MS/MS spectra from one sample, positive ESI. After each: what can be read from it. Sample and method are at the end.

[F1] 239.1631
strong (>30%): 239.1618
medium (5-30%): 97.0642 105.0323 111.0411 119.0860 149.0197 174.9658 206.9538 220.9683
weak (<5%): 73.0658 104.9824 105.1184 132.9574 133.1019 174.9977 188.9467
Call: Unknown. RT 857 s.

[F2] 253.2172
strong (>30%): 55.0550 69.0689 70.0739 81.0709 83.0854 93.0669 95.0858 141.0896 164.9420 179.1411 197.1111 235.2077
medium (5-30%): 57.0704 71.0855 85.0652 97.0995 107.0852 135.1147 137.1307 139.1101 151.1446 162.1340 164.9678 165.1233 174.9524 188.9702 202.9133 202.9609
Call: Ion formula C16H29O2+; adduct and structure open. RT 861 s.

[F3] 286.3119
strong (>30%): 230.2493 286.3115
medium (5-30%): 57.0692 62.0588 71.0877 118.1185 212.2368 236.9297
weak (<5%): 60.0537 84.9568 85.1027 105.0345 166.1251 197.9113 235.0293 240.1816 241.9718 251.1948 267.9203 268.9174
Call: Ion C18H40NO+, likely [M+H]+ of C18H39NO; structure open. (p = 0.78). RT 862 s.
Assigned peaks: 286.3115 C18H40NO+ precursor; 230.2493 C14H32NO+ (C4H8 lost); 212.2368 C14H30N+ (C4H10O lost); 57.0692 C4H9+

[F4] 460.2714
strong (>30%): 119.0861
medium (5-30%): 73.0285 89.0601 129.0541 131.0627 133.0625 135.0813 197.0555 240.0695 415.2141
weak (<5%): 67.0160 80.0548 111.0438 117.0557 281.1412 460.2648
Call: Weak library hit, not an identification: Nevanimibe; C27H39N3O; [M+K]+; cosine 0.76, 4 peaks. RT 862 s.

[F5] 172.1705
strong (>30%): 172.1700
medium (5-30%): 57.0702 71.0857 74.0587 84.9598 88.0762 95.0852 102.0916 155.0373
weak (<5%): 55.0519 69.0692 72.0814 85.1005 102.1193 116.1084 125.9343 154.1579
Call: [M+H]+ of C10H21NO, probably Decanamide, CCCCCCCCCC(N)=O. Class: Fatty Acyls. (p = 0.71). RT 863 s.
Possible structures for C10H21NO [M+H]+ (probability): Decanamide, CCCCCCCCCC(N)=O: 71%; not listed: 29%
Assigned peaks: 172.1700 C10H22NO+ precursor; 102.0916 C5H12NO+ from *CCCCC(N)=O; 95.0852 C7H11+ (C3H11NO lost); 88.0762 C4H10NO+ from *CCCC(N)=O; 85.1005 C6H13+ from *CCCCCC; 72.0814 C4H10N+ (C6H12O lost); 71.0857 C5H11+ from *CCCCC; 69.0692 C5H9+ (C5H13NO lost); 57.0702 C4H9+ from *CCCC

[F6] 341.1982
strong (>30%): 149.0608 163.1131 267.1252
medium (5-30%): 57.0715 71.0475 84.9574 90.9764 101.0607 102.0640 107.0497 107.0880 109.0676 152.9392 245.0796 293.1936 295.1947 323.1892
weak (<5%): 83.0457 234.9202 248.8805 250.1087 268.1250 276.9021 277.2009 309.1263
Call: Candidate ion formulas, none certain: C19H25N4O2+ (54% of fragment height). RT 867 s.

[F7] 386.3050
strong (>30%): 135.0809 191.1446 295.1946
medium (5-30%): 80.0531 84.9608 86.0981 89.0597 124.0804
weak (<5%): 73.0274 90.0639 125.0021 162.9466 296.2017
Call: Candidate ion formulas, none certain: C25H40NO2+ (34% of fragment height). RT 874 s.

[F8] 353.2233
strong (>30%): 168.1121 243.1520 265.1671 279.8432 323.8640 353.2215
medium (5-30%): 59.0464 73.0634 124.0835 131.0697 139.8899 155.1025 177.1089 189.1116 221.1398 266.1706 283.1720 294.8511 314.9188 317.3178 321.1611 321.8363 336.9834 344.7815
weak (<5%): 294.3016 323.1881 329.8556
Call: Tentative composition C22H29N2O2+. Much of the strong signal is not assigned to this ion. RT 883 s.

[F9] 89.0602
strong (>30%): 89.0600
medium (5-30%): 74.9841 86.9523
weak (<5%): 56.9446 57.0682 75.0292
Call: Tentative composition C4H9O2+. RT 884 s.

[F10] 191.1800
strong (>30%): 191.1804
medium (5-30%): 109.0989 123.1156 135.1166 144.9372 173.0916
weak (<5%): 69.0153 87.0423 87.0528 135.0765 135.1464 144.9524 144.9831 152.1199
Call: Tentative composition C14H23+. RT 886 s.

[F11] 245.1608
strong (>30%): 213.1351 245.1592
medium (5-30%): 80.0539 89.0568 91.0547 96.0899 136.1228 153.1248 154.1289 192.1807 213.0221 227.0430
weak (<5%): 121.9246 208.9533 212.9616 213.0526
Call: Neutral losses: CH4O to 213.1351. RT 892 s.

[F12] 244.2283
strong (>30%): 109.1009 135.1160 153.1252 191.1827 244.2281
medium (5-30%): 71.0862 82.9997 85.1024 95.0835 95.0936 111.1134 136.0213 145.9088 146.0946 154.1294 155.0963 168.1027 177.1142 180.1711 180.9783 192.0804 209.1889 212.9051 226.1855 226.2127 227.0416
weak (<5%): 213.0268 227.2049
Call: Ion formula C14H30NO2+; adduct and structure open. Much of the strong signal is not assigned to this ion. RT 897 s.

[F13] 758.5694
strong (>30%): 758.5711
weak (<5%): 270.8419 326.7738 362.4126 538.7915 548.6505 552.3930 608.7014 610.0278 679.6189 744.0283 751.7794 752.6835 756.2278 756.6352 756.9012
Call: Tentative composition C42H81NO8P+. A better scan would help confirm this. RT 898 s.

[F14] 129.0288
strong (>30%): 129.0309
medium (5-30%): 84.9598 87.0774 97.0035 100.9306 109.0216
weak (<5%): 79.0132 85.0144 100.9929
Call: Reads as inorganic or metal-containing ion. (p = 0.80). RT 899 s.

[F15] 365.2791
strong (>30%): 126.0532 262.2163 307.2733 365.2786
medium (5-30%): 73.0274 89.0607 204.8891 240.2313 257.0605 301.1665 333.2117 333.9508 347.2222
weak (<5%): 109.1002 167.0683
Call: [M+Na]+ of C19H38N2O3; a weak lead is Lauramidopropyl betaine, CCCCCCCCCCCC(=O)NCCC[N+](C)(C)CC(=O)[O-] or something close to it. A better scan would help confirm this. (p = 0.55). RT 908 s.
Possible structures for C19H38N2O3 [M+Na]+ (probability): Lauramidopropyl betaine, CCCCCCCCCCCC(=O)NCCC[N+](C)(C)CC(=O)[O-]: 55%; not listed: 45%
Assigned peaks: 365.2786 C19H38N2NaO3+ precursor; 126.0532 C4H9NNaO2+

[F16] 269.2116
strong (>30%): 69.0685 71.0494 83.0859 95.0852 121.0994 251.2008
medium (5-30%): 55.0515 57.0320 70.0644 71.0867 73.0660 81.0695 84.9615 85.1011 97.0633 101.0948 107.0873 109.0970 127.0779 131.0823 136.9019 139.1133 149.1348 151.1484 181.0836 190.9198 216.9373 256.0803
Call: Neutral losses: H2O to 251.2008. RT 908 s.

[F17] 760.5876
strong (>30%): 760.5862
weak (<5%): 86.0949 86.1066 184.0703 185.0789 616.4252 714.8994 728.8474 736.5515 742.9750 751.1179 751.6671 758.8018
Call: Ion formula C42H83NO8P+; adduct and structure open. RT 911 s.

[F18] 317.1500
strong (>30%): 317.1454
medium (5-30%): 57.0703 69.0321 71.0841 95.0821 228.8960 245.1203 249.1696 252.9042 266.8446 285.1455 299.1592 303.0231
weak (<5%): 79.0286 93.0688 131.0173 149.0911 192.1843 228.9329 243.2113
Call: No annotation. RT 912 s.

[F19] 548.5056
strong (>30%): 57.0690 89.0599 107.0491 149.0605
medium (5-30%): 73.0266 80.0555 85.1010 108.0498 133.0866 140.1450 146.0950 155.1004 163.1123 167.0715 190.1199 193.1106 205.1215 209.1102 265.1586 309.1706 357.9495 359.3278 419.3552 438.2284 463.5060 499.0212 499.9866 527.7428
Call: Tentative composition C35H66NO3+. (p = 0.65). RT 912 s.
Possible structures for C35H62O3 [M+NH4]+ (probability): Irganox 1076, CCCCCCCCCCCCCCCCCCOC(=O)CCc1cc(C(C)(C)C)c(O)c(C(C)(C)C)c1: 23%; hexacosyl 3-(4-hydroxyphenyl)propanoate, CCCCCCCCCCCCCCCCCCCCCCCCCCOC(=O)CCc1ccc(O)cc1: 11%; 3-(4-hydroxyphenyl)propyl hexacosanoate, CCCCCCCCCCCCCCCCCCCCCCCCCC(=O)OCCCc1ccc(O)cc1: 5%; not listed: 61%
Assigned peaks: 419.3552 C27H47O3+ (C8H19N lost); 167.0715 C9H11O3+; 163.1123 C11H15O+; 149.0605 C9H9O2+; 107.0491 C7H7O+; 85.1010 C6H13+; 57.0690 C4H9+

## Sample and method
Organism: Mus musculus
Acquired on: 6545 Q-TOF LC/MS
Study design: Bronchoalveolar lavage fluid from mice with or without induced acute respiratory distress syndrome (ARDS) was profiled by untargeted metabolomics. ARDS mice were treated with engineered extracellular vesicles carrying IL10 or IL4, compared with LPS-only and sham groups and healthy controls.
Extract: chloroform-methanol-water (1:3:1)
Material: bronchoalveolar lavage fluid
Latitude and longitude as deposited: 40.00 N, 83.02 W
Treatment: LPS ARDS plus IL4 engineered EVs
Health: ARDS model
Study: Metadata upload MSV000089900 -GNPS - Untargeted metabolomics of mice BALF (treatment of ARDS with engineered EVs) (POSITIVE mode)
Keywords: BALF, Mouse, ARDS, Extracellular vesicles
